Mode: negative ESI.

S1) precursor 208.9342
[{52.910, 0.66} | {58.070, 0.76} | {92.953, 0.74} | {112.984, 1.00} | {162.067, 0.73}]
Likely inorganic or metal-containing ion. Confidence 0.65. tR 3.4 min. Energy setting: 30.

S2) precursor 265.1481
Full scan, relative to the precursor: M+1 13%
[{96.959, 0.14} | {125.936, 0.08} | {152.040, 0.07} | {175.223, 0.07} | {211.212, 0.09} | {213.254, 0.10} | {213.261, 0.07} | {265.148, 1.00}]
Best ion formula, uncertain: C12H25O4S-. tR 3.4 min. Energy setting: 30.

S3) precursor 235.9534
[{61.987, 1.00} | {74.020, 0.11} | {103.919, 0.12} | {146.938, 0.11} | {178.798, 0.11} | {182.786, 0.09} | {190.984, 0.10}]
Likely inorganic or metal-containing ion. Confidence 0.65. The spectrum may be mixed. tR 3.4 min. Energy setting: 30.

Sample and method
MS platform: Thermo Q Exactive HF-X Orbitrap
Method: reversed phase C30, polarity switching
Run type: pooled QC
Run details: sec fraction: QC Pool; sample source: Plasma VLDL Fraction; chromatography: Reversed phase; Thermo Accucore C30 (150 x 2.1 mm, 2.6 µm); material: Blood (plasma)
Study: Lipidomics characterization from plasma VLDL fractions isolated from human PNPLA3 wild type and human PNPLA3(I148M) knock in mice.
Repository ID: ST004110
